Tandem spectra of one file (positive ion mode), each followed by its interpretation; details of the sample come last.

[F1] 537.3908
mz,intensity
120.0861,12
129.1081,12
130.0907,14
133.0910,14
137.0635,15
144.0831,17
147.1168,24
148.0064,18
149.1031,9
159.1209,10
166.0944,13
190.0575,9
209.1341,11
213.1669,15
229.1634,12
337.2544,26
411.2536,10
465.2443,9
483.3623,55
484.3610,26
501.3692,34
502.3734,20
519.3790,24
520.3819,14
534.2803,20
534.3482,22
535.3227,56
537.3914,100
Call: The ion is C30H53N2O6+. This scan alone may not settle the call. Eluted at 4.6 min.

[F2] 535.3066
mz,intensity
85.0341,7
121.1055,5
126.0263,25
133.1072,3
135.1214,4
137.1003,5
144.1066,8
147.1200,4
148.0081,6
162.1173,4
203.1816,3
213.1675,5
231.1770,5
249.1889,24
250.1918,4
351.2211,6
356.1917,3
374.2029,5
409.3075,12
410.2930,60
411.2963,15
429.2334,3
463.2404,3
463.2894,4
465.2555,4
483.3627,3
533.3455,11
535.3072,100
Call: Ion formula probably C25H47N2O8S+. Eluted at 4.6 min.
Peak assignments: 535.3072 C25H47N2O8S+ precursor; 465.2555 C22H41O8S+ loss of C3H6N2; 463.2894 C22H43N2O6S+ loss of C3H4O2; 463.2404 C22H39O8S+ loss of C3H8N2; 429.2334 C22H37O6S+; 409.3075 C23H41N2O4+; 374.2029 C18H32NO5S+; 356.1917 C18H30NO4S+; 249.1889 C13H29O2S+; 231.1770 C16H23O+; 213.1675 C13H25S+; 203.1816 C15H23+; 148.0081 C4H6NO3S+; 147.1200 C8H19S+; 126.0263 C5H6N2S+•
Ranked candidates for C25H46N2O8S [M+H]+: 0.22 C[N+](C)(C)CC(CC(=O)[O-])OC(=O)CCCCCCCC=CCCCCCC(=O)NCCS(=O)(=O)O (in silico); 0.78 none of these

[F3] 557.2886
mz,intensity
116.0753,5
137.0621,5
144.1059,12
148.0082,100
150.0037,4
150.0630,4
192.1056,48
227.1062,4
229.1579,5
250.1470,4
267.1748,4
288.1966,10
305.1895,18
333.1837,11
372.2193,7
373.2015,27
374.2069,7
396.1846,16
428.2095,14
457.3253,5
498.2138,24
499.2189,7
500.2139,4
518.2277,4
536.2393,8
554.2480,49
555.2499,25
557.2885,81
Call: Ion C25H46N2NaO8S+, likely [M+Na]+ of C25H46N2O8S; structure open. Another ion of the same compound would help confirm this. Eluted at 4.7 min.
Peak assignments: 557.2885 C25H46N2NaO8S+ precursor; 498.2138 C22H37NNaO8S+ loss of C3H9N; 457.3253 C22H46N2NaO6+ loss of C3O2S; 396.1846 C18H31NNaO5S+; 192.1056 C8H18NO2S+; 150.0037 C3H4NO6+; 148.0082 C4H6NO3S+

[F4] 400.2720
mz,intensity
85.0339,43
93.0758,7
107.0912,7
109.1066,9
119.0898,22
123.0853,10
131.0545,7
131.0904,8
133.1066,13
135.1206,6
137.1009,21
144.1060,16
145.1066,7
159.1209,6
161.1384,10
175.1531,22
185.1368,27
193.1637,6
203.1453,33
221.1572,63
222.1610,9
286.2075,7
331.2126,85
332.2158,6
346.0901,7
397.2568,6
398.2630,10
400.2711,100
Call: The ion is C21H38NO6+. Eluted at 4.7 min.

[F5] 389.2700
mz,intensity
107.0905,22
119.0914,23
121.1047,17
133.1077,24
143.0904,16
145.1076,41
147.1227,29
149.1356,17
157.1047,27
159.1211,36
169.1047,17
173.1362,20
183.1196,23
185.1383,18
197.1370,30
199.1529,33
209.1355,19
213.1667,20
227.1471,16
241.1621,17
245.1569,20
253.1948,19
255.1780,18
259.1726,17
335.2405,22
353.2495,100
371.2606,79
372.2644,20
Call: The ion is C24H37O4+. Much of the strong signal is not assigned to this ion. Eluted at 4.7 min.

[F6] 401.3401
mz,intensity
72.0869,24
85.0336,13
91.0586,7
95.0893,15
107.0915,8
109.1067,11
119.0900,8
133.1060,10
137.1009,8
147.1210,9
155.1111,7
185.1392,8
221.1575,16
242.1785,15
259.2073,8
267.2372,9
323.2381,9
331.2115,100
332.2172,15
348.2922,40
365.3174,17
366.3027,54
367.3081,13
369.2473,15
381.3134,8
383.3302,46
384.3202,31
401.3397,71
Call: Ion C22H45N2O4+, likely [M+H]+ of C22H44N2O4; structure open. Much of the strong signal is not assigned to this ion. Eluted at 4.7 min.

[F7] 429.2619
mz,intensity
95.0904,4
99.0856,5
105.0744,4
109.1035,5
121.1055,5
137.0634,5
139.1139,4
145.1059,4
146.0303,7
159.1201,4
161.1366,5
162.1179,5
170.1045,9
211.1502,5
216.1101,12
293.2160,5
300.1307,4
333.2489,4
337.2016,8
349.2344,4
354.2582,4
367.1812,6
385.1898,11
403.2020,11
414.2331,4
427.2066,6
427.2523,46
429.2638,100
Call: Ion formula probably C24H38NaO5+. Another ion of the same compound would help confirm this. Eluted at 4.7 min.

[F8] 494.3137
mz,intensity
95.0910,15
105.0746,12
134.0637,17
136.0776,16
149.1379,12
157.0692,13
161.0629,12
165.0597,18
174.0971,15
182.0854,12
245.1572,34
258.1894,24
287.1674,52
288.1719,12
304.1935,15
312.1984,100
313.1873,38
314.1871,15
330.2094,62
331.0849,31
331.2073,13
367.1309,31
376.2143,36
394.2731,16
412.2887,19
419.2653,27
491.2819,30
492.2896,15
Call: Ion formula probably C27H44NO7+. This spectrum alone may not be enough to confirm it. Much of the strong signal is not assigned to this ion. Eluted at 4.7 min.

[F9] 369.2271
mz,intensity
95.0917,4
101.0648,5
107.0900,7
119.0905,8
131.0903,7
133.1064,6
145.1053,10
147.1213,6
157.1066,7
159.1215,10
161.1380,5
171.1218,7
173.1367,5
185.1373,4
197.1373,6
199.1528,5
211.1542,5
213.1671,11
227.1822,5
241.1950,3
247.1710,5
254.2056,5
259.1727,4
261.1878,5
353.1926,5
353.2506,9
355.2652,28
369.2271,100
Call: The ion is C18H34NaO6+. Another ion of the same compound would help confirm this. Eluted at 4.8 min.

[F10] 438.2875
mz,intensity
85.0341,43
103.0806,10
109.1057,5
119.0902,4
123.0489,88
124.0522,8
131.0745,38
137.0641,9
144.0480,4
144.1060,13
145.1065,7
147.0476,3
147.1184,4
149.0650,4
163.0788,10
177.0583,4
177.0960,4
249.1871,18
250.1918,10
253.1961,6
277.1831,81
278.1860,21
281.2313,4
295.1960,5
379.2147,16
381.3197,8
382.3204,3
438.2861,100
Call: Ion formula probably C24H40NO6+. This scan alone may not settle the call. Eluted at 4.8 min.

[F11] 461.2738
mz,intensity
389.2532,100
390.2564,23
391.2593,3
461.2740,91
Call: Ion C21H42NaO9+, likely [M+Na]+ of C21H42O9; structure open. Eluted at 4.8 min.
Ranked candidates for C21H42O9 [M+Na]+: 0.24 CC(O)COC(C)COC(C)COC(C)COC(C)COC(C)COCCC(=O)O; 0.11 CC(O)COC(C)COC(C)COC(C)COC(C)COC(C)COC(C)C(=O)O (in silico); 0.65 none of these

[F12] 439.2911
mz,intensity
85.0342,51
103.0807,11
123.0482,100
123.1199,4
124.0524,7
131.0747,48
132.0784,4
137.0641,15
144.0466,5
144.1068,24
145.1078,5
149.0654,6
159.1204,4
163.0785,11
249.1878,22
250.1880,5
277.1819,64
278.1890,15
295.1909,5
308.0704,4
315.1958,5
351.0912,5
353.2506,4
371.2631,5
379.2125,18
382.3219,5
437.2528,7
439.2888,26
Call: Ion formula probably C21H43O9+. Another ion of the same compound would help confirm this. Much of the strong signal is not assigned to this ion. Eluted at 4.8 min.

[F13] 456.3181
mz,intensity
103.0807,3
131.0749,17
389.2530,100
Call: Ion C21H46NO9+, likely [M+NH4]+ of C21H42O9; structure open. This scan alone may not settle the call. Eluted at 4.8 min.

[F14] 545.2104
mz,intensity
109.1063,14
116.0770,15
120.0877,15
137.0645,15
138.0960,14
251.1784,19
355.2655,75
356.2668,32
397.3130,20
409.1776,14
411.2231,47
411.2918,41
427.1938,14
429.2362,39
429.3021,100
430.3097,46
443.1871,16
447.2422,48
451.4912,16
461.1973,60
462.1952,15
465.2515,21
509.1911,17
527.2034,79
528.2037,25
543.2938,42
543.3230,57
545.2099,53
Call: Precursor loses 2 H2O to 509.1911, SO3 to 465.2515. No confident formula. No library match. Eluted at 4.8 min.

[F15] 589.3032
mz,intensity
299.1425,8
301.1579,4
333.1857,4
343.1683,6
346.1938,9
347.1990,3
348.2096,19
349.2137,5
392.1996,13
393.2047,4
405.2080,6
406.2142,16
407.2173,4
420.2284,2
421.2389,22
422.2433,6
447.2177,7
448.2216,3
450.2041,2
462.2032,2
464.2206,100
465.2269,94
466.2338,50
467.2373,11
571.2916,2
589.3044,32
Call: Ion C33H41N4O6+, likely [M+H]+ of C33H40N4O6; structure open. Eluted at 4.9 min.
Peak assignments: 589.3044 C33H41N4O6+ precursor; 466.2338 C26H32N3O5+; 465.2269 C28H33O6+; 464.2206 C26H30N3O5+; 447.2177 C28H31O5+; 406.2142 C24H28N3O3+; 405.2080 C26H29O4+; 392.1996 C23H26N3O3+; 348.2096 C22H26N3O+; 346.1938 C22H24N3O+; 343.1683 C19H23N2O4+; 333.1857 C23H25O2+; 299.1425 C17H19N2O3+
Ranked candidates for C33H40N4O6 [M+H]+: 0.13 CC=C1C(=CC2=NC(=Cc3[nH]c(CC4NC(=O)C(CC)=C4C)c(C)c3CCC(=O)O)C(CCC(=O)O)=C2C)NC(=O)C1C (in silico); 0.87 none of these

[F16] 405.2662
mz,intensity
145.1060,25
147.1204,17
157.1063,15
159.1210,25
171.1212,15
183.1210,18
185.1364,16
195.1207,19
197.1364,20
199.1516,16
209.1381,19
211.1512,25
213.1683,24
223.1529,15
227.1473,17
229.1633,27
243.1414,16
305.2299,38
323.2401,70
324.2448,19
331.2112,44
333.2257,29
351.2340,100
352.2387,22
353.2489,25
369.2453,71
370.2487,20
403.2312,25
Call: The ion is C24H37O5+. This scan alone may not settle the call. Eluted at 4.9 min.

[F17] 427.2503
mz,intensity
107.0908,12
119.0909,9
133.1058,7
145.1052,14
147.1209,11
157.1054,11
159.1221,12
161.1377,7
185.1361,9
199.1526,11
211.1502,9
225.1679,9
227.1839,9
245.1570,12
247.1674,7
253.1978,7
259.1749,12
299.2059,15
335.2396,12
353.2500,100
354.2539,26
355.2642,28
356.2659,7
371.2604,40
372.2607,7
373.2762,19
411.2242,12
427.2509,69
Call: [M+Na]+ of C24H36O5; probably 3a-7,12-diketo-cholanic-acid, CC(CCC(=O)O)C1CCC2C3C(=O)CC4CC(O)CCC4(C)C3CC(=O)C12C or a near isomer. Another ion of the same compound would help confirm this. Eluted at 4.9 min.
Peak assignments: 427.2509 C24H36NaO5+ precursor; 335.2396 C24H31O+ loss of H5NaO4; 253.1978 C19H25+; 247.1674 C14H24NaO2+; 245.1570 C16H21O2+; 211.1502 C16H19+

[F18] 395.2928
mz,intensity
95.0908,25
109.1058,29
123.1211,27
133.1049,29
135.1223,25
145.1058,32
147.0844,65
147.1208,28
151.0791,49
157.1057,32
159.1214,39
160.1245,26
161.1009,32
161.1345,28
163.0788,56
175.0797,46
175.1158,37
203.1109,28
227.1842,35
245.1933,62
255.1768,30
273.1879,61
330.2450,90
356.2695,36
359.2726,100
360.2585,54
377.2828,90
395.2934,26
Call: The ion is C22H39N2O4+. This scan alone may not settle the call. Much of the strong signal is not assigned to this ion. Eluted at 5.0 min.

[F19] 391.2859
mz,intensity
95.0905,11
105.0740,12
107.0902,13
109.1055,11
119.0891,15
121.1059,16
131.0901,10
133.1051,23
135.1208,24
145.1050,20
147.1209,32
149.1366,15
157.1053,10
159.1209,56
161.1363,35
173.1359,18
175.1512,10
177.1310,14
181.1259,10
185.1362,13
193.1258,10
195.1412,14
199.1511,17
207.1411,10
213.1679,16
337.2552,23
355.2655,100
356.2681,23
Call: The ion is C24H39O4+. This scan alone may not settle the call. Much of the strong signal is not assigned to this ion. Eluted at 5.0 min.

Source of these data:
Organism: Mus musculus
MS platform: impact
Treatment: Trypanosoma cruzi infection (CL+Luc)
Time: day 3 post-infection
Method: LC-MS C18 positive ESI, maXis Impact
Latitude and longitude as deposited: 32.84 N, 117.26 W
Infection phase: post
Health: Chagas disease (infected)
Material: feces
Extract: 50% methanol
Accession: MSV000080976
